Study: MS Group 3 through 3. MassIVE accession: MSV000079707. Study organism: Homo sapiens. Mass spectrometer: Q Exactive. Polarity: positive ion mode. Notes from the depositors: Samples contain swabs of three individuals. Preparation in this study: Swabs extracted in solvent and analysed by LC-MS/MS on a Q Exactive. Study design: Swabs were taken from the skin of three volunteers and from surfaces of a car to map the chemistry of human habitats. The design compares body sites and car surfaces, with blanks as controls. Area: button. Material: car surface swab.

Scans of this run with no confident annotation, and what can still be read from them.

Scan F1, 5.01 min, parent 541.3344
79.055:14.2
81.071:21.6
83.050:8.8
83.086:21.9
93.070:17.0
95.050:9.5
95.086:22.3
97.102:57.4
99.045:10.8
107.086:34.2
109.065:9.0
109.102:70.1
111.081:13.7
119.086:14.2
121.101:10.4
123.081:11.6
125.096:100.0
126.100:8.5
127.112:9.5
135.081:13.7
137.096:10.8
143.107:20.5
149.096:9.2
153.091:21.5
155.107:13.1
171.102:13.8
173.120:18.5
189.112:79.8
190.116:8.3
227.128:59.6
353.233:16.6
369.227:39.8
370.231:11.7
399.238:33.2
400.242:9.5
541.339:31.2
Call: Ranked ion formulas (unconfirmed): C27H50NaO9+ (score 0.10, explains 96%). By mass alone: 171.102 C9H15O3+, 155.107 C9H15O2+, 143.107 C8H15O2+, 137.096 C9H13O+, 135.081 C9H11O+, 127.112 C8H15O+, 121.101 C9H13+, 119.086 C9H11+, 111.081 C7H11O+, 109.102 C8H13+, 109.065 C7H9O+, 107.086 C8H11+, 99.045 C5H7O2+, 97.102 C7H13+, 95.086 C7H11+, 95.050 C6H7O+, 93.070 C7H9+, 83.086 C6H11+, 83.050 C5H7O+, 81.071 C6H9+, 79.055 C6H7+.

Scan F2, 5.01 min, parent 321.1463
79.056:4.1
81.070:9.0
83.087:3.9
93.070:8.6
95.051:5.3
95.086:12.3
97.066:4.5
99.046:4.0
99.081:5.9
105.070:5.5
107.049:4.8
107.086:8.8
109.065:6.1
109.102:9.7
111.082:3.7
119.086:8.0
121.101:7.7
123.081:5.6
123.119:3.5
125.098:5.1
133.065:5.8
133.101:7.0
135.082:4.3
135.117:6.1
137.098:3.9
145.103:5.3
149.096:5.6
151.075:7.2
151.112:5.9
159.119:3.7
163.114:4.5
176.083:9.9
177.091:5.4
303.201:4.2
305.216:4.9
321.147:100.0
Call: Ion C19H22NaO3+, likely [M+Na]+ of C19H22O3; structure open.
Fragment ions: 81.070 = C6H9+; 93.070 = C7H9+; 95.086 = C7H11+; 99.081 = C6H11O+; 105.070 = C8H9+; 107.049 = C7H7O+; 107.086 = C8H11+; 109.065 = C7H9O+; 109.102 = C8H13+; 119.086 = C9H11+; 121.101 = C9H13+; 133.065 = C9H9O+; 133.101 = C10H13+; 135.117 = C10H15+; 149.096 = C10H13O+; 151.075 = C9H11O2+; 151.112 = C10H15O+; 176.083 = C11H12O2+•; 177.091 = C11H13O2+; 321.147 = precursor

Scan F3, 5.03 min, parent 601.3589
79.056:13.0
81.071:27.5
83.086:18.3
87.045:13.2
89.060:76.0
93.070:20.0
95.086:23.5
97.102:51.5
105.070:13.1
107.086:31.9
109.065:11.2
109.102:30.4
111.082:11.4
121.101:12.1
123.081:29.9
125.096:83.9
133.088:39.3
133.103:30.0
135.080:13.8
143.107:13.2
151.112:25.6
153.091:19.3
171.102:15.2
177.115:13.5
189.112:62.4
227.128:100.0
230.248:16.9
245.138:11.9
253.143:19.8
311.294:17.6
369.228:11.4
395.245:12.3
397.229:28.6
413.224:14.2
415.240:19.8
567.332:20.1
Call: Ion formula probably C31H53O11+. This ion alone may not settle the call.
Fragment ions: 81.071 = C6H9+; 83.086 = C6H11+; 87.045 = C4H7O2+; 89.060 = C4H9O2+; 93.070 = C7H9+; 95.086 = C7H11+; 97.102 = C7H13+; 105.070 = C8H9+; 107.086 = C8H11+; 109.065 = C7H9O+; 109.102 = C8H13+; 121.101 = C9H13+; 135.080 = C9H11O+; 143.107 = C8H15O2+; 151.112 = C10H15O+; 153.091 = C9H13O2+; 171.102 = C9H15O3+; 189.112 = C9H17O4+; 227.128 = C12H19O4+; 245.138 = C12H21O5+; 253.143 = C14H21O4+; 311.294 = C20H39O2+; 369.228 = C20H33O6+; 395.245 = C22H35O6+

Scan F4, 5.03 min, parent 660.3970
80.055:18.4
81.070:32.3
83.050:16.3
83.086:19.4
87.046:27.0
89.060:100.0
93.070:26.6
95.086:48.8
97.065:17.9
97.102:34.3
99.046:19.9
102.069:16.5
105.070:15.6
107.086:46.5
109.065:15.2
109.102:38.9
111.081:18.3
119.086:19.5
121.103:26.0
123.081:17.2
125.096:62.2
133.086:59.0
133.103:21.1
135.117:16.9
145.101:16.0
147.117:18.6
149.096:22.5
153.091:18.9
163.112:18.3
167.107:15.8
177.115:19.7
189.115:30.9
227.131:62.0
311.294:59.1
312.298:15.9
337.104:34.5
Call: By mass alone: 149.096 C10H13O+, 147.117 C11H15+, 145.101 C11H13+, 135.117 C10H15+, 133.086 C6H13O3+, 119.086 C9H11+, 111.081 C7H11O+, 109.102 C8H13+, 109.065 C7H9O+, 107.086 C8H11+, 105.070 C8H9+, 97.102 C7H13+, 97.065 C6H9O+, 95.086 C7H11+, 93.070 C7H9+, 89.060 C4H9O2+, 83.086 C6H11+, 83.050 C5H7O+, 81.070 C6H9+. Often a marker: 133.086 (polyethylene glycol unit), 89.060 (polyethylene glycol unit); isomers are possible.

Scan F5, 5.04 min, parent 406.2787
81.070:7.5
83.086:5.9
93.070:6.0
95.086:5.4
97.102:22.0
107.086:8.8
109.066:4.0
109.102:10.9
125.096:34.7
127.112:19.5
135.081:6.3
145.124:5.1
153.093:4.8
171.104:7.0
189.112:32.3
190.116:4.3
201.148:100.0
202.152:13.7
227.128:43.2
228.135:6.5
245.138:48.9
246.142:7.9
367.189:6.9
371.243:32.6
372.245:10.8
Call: Ion formula probably C20H40NO7+.
Fragment ions: 81.070 = C6H9+; 83.086 = C6H11+; 93.070 = C7H9+; 95.086 = C7H11+; 97.102 = C7H13+; 107.086 = C8H11+; 109.102 = C8H13+; 127.112 = C8H15O+; 135.081 = C9H11O+; 189.112 = C9H17O4+; 201.148 = C11H21O3+; 245.138 = C12H21O5+; 371.243 = C20H35O6+

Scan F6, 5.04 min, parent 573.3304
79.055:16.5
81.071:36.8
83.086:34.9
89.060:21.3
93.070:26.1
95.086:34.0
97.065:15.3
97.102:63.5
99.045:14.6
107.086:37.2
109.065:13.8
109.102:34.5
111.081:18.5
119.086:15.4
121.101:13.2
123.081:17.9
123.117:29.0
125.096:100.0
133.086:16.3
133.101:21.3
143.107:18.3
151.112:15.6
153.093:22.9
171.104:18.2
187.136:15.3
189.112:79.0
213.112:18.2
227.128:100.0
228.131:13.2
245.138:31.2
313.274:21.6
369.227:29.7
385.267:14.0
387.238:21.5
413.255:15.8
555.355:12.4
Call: By mass alone: 151.112 C10H15O+, 133.101 C10H13+, 133.086 C6H13O3+, 123.117 C9H15+, 121.101 C9H13+, 119.086 C9H11+, 111.081 C7H11O+, 109.102 C8H13+, 109.065 C7H9O+, 107.086 C8H11+, 99.045 C5H7O2+, 97.102 C7H13+, 97.065 C6H9O+, 95.086 C7H11+, 93.070 C7H9+, 89.060 C4H9O2+, 83.086 C6H11+, 81.071 C6H9+, 79.055 C6H7+. Often a marker: 133.086 (polyethylene glycol unit), 89.060 (polyethylene glycol unit); isomers are possible.

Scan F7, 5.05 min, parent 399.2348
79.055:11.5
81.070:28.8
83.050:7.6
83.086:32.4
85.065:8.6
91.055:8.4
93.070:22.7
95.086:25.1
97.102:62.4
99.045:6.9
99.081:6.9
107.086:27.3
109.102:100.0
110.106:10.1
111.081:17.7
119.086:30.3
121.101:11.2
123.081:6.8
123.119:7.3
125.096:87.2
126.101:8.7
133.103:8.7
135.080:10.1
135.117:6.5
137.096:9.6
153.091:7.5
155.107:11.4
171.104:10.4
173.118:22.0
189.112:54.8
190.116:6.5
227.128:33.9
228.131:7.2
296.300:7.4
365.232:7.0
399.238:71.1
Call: By mass alone: 173.118 C9H17O3+, 135.117 C10H15+, 121.101 C9H13+, 119.086 C9H11+, 111.081 C7H11O+, 109.102 C8H13+, 107.086 C8H11+, 99.081 C6H11O+, 99.045 C5H7O2+, 97.102 C7H13+, 95.086 C7H11+, 93.070 C7H9+, 91.055 C7H7+, 85.065 C5H9O+, 83.086 C6H11+, 83.050 C5H7O+, 81.070 C6H9+, 79.055 C6H7+.

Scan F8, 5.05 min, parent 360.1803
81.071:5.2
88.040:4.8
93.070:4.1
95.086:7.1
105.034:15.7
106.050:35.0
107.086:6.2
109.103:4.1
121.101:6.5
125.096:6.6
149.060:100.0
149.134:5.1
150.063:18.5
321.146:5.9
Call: By mass alone: 121.101 C9H13+, 107.086 C8H11+, 106.050 C3H8NO3+, 95.086 C7H11+, 81.071 C6H9+.

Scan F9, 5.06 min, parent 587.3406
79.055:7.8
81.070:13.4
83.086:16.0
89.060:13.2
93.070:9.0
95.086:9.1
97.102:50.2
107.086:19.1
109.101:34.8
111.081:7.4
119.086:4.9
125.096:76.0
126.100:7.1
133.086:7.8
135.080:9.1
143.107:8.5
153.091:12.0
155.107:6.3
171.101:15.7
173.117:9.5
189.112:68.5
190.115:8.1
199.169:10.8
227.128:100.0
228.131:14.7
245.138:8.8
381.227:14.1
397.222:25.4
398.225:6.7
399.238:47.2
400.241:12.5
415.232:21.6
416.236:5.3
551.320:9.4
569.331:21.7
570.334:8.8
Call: Ion formula probably C30H51O11+.
Fragment ions: 79.055 = C6H7+; 81.070 = C6H9+; 83.086 = C6H11+; 89.060 = C4H9O2+; 93.070 = C7H9+; 95.086 = C7H11+; 97.102 = C7H13+; 107.086 = C8H11+; 109.101 = C8H13+; 111.081 = C7H11O+; 119.086 = C9H11+; 133.086 = C6H13O3+; 135.080 = C9H11O+; 143.107 = C8H15O2+; 153.091 = C9H13O2+; 155.107 = C9H15O2+; 171.101 = C9H15O3+; 173.117 = C9H17O3+; 189.112 = C9H17O4+; 199.169 = C12H23O2+; 227.128 = C12H19O4+; 245.138 = C12H21O5+; 381.227 = C21H33O6+; 397.222 = C21H33O7+; 399.238 = C21H35O7+; 415.232 = C21H35O8+; 551.320 = C30H47O9+; 569.331 = C30H49O10+

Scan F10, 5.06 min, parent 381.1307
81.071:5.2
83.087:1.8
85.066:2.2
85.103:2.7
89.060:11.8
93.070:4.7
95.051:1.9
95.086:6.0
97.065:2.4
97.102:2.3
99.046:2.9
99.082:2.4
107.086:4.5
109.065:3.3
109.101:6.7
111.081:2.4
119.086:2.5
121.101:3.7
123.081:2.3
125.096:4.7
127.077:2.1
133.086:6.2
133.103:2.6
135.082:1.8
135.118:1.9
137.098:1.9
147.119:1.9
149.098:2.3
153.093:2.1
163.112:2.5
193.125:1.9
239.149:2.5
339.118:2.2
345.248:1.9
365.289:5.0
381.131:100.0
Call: Ion formula probably C20H22NaO6+. A better scan would help confirm this.
Possible structures for C20H22O6 [M+Na]+ (probability): 0.20 pinoresinol, COc1cc(C2OCC3C(c4ccc(O)c(OC)c4)OCC23)ccc1O; 0.80 other
Fragment ions: 81.071 = C6H9+; 89.060 = C4H9O2+; 93.070 = C7H9+; 95.086 = C7H11+; 97.065 = C6H9O+; 97.102 = C7H13+; 107.086 = C8H11+; 109.065 = C7H9O+; 109.101 = C8H13+; 111.081 = C7H11O+; 119.086 = C9H11+; 121.101 = C9H13+; 133.086 = C6H13O3+; 163.112 = C11H15O+; 381.131 = precursor

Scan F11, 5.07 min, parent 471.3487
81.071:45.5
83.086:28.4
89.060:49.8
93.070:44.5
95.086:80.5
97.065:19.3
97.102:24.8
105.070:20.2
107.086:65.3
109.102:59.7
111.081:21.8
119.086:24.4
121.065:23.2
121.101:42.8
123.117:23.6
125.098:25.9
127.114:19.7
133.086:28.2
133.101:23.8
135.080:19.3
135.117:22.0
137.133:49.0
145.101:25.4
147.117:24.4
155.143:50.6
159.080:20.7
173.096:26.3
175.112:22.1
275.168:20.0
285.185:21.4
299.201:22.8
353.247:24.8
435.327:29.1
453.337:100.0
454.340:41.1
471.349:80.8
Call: Ion C30H47O4+, likely [M+H]+ of C30H46O4; structure open.
Possible structures for C30H46O4 [M+H]+ (probability): 0.11 CC(C)C(=O)CCC(C)C1CCC2(C)C3=C(C(=O)CC12C)C1(C)CCC(O)C(C)(C)C1CC3=O; 0.04 11-Keto-beta-boswellic acid, CC1CCC2(C)CCC3(C)C(=CC(=O)C4C5(C)CCC(O)C(C)(C(=O)O)C5CCC43C)C2C1C; 0.85 other
Fragment ions: 81.071 = C6H9+; 83.086 = C6H11+; 93.070 = C7H9+; 95.086 = C7H11+; 97.065 = C6H9O+; 97.102 = C7H13+; 105.070 = C8H9+; 107.086 = C8H11+; 109.102 = C8H13+; 111.081 = C7H11O+; 119.086 = C9H11+; 121.065 = C8H9O+; 121.101 = C9H13+; 123.117 = C9H15+; 133.101 = C10H13+; 135.080 = C9H11O+; 135.117 = C10H15+; 137.133 = C10H17+; 145.101 = C11H13+; 147.117 = C11H15+; 155.143 = C10H19O+; 159.080 = C11H11O+; 173.096 = C12H13O+; 175.112 = C12H15O+; 285.185 = C19H25O2+; 299.201 = C20H27O2+; 353.247 = C24H33O2+; 435.327 = C30H43O2+; 453.337 = C30H45O3+; 471.349 = precursor

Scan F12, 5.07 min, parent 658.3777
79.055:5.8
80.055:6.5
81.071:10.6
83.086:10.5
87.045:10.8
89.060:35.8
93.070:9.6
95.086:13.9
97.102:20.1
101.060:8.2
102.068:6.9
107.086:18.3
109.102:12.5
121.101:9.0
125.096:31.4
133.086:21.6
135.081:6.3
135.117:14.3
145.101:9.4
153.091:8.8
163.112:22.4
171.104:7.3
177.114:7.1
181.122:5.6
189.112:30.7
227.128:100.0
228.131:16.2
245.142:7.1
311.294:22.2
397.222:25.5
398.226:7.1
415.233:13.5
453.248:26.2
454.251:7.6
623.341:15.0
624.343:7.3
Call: Losses from the precursor: H2O + NH3 to 623.341. By mass alone: 145.101 C11H13+, 135.117 C10H15+, 135.081 C9H11O+, 133.086 C6H13O3+, 121.101 C9H13+, 109.102 C8H13+, 107.086 C8H11+, 101.060 C5H9O2+, 97.102 C7H13+, 95.086 C7H11+, 93.070 C7H9+, 89.060 C4H9O2+, 87.045 C4H7O2+, 83.086 C6H11+, 81.071 C6H9+, 79.055 C6H7+. Often a marker: 133.086 (polyethylene glycol unit), 89.060 (polyethylene glycol unit); isomers are possible.

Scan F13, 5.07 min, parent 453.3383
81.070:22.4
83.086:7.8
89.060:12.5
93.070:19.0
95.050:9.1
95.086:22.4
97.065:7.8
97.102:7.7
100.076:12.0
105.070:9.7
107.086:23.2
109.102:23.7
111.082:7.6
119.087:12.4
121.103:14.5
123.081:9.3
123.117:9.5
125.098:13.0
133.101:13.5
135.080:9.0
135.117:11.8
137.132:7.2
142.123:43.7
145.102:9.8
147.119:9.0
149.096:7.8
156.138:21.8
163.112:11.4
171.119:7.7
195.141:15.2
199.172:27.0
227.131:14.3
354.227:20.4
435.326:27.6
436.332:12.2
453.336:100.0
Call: Ion formula C30H45O3+; adduct and structure open. A better scan would help confirm this.
Fragment ions: 81.070 = C6H9+; 83.086 = C6H11+; 93.070 = C7H9+; 95.050 = C6H7O+; 95.086 = C7H11+; 97.065 = C6H9O+; 97.102 = C7H13+; 105.070 = C8H9+; 107.086 = C8H11+; 109.102 = C8H13+; 123.117 = C9H15+; 133.101 = C10H13+; 135.080 = C9H11O+; 135.117 = C10H15+; 137.132 = C10H17+; 145.102 = C11H13+; 149.096 = C10H13O+; 163.112 = C11H15O+; 435.326 = C30H43O2+; 453.336 = precursor

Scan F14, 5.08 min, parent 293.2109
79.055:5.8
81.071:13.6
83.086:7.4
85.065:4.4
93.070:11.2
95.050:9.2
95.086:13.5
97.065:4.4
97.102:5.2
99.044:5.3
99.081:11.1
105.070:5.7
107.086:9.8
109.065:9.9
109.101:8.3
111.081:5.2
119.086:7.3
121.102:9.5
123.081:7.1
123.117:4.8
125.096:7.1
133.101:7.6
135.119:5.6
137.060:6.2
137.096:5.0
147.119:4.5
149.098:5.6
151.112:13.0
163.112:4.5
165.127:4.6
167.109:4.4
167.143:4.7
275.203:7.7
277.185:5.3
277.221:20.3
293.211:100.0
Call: Ion formula C18H29O3+; adduct and structure open.
Fragment ions: 79.055 = C6H7+; 81.071 = C6H9+; 83.086 = C6H11+; 85.065 = C5H9O+; 93.070 = C7H9+; 95.050 = C6H7O+; 95.086 = C7H11+; 97.065 = C6H9O+; 97.102 = C7H13+; 99.044 = C5H7O2+; 99.081 = C6H11O+; 105.070 = C8H9+; 107.086 = C8H11+; 109.065 = C7H9O+; 109.101 = C8H13+; 111.081 = C7H11O+; 119.086 = C9H11+; 121.102 = C9H13+; 123.117 = C9H15+; 133.101 = C10H13+; 137.060 = C8H9O2+; 137.096 = C9H13O+; 151.112 = C10H15O+; 163.112 = C11H15O+; 165.127 = C11H17O+; 167.143 = C11H19O+; 293.211 = precursor

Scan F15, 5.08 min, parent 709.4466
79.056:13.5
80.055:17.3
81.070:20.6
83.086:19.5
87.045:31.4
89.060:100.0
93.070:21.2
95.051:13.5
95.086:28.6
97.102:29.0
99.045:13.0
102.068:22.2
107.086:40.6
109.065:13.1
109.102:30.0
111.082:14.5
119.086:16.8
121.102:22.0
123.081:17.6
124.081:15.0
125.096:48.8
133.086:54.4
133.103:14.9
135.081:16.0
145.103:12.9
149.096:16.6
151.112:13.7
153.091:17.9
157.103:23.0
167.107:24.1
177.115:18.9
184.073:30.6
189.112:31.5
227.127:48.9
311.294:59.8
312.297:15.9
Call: By mass alone: 151.112 C10H15O+, 135.081 C9H11O+, 133.086 C6H13O3+, 121.102 C9H13+, 119.086 C9H11+, 109.102 C8H13+, 109.065 C7H9O+, 107.086 C8H11+, 99.045 C5H7O2+, 97.102 C7H13+, 95.086 C7H11+, 93.070 C7H9+, 89.060 C4H9O2+, 87.045 C4H7O2+, 83.086 C6H11+, 81.070 C6H9+. Often a marker: 133.086 (polyethylene glycol unit), 89.060 (polyethylene glycol unit); isomers are possible.

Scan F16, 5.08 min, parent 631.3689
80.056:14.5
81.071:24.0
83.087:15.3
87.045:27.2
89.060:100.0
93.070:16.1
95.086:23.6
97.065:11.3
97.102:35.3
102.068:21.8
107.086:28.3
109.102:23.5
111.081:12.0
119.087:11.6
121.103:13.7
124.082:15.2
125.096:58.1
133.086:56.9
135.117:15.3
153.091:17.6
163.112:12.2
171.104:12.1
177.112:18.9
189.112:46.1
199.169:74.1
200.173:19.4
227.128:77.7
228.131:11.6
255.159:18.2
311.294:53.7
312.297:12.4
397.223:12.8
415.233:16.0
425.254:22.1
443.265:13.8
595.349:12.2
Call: Ion formula probably C32H55O12+.
Fragment ions: 81.071 = C6H9+; 87.045 = C4H7O2+; 89.060 = C4H9O2+; 93.070 = C7H9+; 95.086 = C7H11+; 97.065 = C6H9O+; 97.102 = C7H13+; 107.086 = C8H11+; 109.102 = C8H13+; 111.081 = C7H11O+; 133.086 = C6H13O3+; 135.117 = C10H15+; 153.091 = C9H13O2+; 163.112 = C11H15O+; 177.112 = C8H17O4+; 189.112 = C9H17O4+; 199.169 = C12H23O2+; 227.128 = C12H19O4+; 255.159 = C14H23O4+; 311.294 = C20H39O2+; 397.223 = C21H33O7+; 415.233 = C21H35O8+; 425.254 = C23H37O7+; 443.265 = C23H39O8+; 595.349 = C32H51O10+
